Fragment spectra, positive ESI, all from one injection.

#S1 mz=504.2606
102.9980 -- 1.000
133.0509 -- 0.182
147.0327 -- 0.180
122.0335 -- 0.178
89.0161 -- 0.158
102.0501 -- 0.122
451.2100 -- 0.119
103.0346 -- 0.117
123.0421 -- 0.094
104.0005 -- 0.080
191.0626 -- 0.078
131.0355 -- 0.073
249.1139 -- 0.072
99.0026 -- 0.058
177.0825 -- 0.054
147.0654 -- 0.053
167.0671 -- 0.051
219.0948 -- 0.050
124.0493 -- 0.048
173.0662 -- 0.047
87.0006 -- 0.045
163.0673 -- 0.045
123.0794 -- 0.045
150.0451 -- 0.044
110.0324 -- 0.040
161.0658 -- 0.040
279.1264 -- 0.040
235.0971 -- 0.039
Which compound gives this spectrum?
Low-mass fragments fit 147.0654 C6H11O4+, 133.0509 C6H5N4+. RT 146 s.

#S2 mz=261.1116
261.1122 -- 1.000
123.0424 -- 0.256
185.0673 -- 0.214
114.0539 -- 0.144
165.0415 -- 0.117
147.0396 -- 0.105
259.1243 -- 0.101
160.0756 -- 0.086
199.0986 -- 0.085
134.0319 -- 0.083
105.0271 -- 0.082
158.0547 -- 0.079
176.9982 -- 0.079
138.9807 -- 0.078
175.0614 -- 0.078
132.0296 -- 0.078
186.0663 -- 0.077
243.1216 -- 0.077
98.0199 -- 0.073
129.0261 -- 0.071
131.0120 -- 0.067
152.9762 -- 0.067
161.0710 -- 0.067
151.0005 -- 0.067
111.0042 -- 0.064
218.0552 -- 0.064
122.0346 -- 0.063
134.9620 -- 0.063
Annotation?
Not annotated. RT 52 s.

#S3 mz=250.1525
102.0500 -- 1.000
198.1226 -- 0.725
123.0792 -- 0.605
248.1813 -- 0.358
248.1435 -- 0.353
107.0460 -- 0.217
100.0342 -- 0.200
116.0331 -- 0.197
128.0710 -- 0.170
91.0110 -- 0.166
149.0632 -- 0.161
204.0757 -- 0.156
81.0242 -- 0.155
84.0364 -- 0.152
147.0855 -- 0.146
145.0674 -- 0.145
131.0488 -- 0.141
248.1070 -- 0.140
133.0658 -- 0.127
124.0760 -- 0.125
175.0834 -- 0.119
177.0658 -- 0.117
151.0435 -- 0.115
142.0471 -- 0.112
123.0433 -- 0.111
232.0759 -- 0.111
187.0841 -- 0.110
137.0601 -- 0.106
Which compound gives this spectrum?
Low-mass fragments fit 128.0710 C6H10NO2+, 124.0760 C7H10NO+. RT 143 s.

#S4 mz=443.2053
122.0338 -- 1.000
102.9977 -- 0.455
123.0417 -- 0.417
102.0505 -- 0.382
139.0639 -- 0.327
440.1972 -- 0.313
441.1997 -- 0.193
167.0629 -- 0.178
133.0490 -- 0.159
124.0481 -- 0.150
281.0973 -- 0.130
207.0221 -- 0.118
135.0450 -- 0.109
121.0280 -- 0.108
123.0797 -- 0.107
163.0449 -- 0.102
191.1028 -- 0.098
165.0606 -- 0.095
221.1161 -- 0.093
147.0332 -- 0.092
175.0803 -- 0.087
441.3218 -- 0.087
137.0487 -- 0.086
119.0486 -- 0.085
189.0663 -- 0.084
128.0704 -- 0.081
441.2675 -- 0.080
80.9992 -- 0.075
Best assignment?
Low-mass fragments fit 128.0704 C6H10NO2+, 121.0280 C7H5O2+. RT 145 s.

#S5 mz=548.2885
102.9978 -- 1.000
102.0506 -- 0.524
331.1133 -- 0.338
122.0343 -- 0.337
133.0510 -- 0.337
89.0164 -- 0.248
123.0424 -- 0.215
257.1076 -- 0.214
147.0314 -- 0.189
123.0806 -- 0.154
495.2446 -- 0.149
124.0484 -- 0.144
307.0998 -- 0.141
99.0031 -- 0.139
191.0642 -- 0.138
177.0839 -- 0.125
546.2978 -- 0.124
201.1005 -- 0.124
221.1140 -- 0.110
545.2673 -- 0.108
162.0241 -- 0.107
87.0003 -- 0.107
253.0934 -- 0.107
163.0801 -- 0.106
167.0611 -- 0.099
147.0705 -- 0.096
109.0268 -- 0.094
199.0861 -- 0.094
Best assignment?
Low-mass fragments fit 133.0510 C6H5N4+, 123.0806 C8H11O+. RT 149 s.

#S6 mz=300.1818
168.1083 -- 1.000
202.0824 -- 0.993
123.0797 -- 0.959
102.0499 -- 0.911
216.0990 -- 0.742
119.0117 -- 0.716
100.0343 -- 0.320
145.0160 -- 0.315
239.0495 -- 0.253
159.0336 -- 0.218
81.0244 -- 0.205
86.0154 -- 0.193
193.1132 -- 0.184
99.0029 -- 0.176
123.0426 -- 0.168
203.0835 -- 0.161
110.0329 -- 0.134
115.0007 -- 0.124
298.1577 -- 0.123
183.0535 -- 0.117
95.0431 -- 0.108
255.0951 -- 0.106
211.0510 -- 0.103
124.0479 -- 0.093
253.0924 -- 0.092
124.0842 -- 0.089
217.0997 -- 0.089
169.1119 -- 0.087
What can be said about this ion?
Unassigned. RT 139 s.

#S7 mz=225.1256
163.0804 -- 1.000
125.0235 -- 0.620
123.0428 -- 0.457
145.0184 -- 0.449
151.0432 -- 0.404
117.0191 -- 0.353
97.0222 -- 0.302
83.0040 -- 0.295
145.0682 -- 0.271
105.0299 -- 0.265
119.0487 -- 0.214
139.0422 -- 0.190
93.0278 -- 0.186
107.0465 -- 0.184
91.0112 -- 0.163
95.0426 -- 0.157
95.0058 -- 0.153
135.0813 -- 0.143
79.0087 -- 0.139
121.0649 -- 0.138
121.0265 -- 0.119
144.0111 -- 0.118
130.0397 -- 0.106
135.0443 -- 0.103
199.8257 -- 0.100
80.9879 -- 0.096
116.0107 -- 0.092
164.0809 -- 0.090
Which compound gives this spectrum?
Low-mass fragments fit 121.0649 C8H9O+, 119.0487 C8H7O+. RT 140 s.

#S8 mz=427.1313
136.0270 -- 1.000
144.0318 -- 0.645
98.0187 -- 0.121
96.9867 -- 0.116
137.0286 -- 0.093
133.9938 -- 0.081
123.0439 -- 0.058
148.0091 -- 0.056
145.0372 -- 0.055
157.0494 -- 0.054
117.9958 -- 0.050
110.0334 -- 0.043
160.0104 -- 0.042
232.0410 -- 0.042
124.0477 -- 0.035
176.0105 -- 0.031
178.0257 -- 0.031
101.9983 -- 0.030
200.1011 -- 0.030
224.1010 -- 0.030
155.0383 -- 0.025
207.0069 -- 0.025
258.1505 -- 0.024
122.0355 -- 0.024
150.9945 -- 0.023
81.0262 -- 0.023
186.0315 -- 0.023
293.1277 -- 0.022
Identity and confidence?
Low-mass fragments fit 157.0494 C7H9O4+. RT 55 s.

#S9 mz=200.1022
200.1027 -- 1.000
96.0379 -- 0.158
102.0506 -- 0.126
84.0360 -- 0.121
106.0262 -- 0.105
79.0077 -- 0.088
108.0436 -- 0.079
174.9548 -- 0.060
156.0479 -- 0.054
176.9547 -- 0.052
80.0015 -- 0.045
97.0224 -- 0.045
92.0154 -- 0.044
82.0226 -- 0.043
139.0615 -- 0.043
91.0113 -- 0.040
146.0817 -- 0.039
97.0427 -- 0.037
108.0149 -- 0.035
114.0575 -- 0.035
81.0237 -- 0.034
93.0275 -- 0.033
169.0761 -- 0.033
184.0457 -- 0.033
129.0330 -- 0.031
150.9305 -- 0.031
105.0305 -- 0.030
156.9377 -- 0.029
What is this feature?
Low-mass fragments fit 146.0817 C6H12NO3+, 139.0615 C5H7N4O+. RT 42 s.

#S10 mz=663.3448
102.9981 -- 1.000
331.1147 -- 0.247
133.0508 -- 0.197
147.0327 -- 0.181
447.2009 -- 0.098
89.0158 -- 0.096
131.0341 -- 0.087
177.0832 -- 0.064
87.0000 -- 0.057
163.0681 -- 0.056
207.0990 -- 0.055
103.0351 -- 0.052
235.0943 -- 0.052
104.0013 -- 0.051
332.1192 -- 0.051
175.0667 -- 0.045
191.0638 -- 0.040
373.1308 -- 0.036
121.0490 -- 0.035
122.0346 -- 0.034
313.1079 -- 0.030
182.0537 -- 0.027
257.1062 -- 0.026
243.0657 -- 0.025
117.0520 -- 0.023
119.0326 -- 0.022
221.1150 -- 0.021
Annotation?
Low-mass fragments fit 133.0508 C6H5N4+, 131.0341 C5H7O4+. RT 151 s.

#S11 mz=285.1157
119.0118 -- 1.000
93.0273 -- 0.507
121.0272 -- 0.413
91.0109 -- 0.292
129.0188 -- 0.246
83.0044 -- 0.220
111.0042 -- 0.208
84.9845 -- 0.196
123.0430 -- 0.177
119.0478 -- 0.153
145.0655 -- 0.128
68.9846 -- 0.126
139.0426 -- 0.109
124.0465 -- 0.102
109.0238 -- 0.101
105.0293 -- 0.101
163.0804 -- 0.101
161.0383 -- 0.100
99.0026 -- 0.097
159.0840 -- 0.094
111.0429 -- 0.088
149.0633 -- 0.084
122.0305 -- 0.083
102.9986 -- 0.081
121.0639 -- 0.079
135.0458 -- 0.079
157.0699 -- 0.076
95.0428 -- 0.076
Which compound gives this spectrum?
Low-mass fragments fit 129.0188 C5H5O4+. RT 147 s.

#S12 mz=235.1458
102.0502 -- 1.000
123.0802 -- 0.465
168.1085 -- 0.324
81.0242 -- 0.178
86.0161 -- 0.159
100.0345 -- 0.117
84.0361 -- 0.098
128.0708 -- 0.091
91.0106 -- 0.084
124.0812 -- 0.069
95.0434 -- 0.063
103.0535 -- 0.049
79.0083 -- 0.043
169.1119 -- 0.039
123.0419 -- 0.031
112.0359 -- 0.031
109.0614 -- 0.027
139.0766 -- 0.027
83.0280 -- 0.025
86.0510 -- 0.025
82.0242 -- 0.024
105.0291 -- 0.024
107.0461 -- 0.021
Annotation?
Low-mass fragments fit 128.0708 C6H10NO2+, 123.0802 C8H11O+. RT 135 s.

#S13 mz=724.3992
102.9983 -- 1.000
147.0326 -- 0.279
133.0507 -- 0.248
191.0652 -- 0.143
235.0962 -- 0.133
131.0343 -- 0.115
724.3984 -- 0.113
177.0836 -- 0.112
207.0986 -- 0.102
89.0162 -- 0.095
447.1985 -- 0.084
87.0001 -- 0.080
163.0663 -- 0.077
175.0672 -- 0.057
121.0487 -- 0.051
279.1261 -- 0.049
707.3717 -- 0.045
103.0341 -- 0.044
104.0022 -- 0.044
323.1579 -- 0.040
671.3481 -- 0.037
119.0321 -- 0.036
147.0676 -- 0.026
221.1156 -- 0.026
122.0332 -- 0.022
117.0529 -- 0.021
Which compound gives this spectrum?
Low-mass fragments fit 133.0507 C6H5N4+, 131.0343 C5H7O4+. RT 152 s.

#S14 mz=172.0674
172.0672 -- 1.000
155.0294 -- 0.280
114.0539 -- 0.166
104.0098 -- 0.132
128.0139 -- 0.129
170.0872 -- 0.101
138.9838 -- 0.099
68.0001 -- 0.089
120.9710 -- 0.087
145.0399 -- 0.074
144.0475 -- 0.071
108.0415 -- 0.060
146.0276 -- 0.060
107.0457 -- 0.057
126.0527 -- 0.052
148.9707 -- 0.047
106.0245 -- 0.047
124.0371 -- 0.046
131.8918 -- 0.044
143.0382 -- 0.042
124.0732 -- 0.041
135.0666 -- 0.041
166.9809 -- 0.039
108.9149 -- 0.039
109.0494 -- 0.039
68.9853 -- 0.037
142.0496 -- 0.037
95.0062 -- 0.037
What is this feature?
Unknown. RT 60 s.

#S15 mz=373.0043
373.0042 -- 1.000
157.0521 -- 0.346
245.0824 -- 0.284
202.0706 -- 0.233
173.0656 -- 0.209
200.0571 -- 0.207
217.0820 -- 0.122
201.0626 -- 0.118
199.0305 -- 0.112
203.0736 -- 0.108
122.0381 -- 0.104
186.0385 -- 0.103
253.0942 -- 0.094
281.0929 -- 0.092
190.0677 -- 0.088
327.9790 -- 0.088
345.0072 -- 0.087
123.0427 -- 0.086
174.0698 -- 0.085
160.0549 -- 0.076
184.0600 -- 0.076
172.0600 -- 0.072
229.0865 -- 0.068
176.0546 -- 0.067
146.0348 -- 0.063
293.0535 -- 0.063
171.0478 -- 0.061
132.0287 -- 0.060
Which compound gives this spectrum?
No confident match or formula. RT 59 s.

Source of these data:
Organism or sample type: Pseudo-nitzschia multistriata
Acquired on: impact HD
This injection: extract: methanol; C18 solid phase extraction; material: culture supernatant (exometabolome)
Project: Pseudo-nitzschia multistriata
Accession: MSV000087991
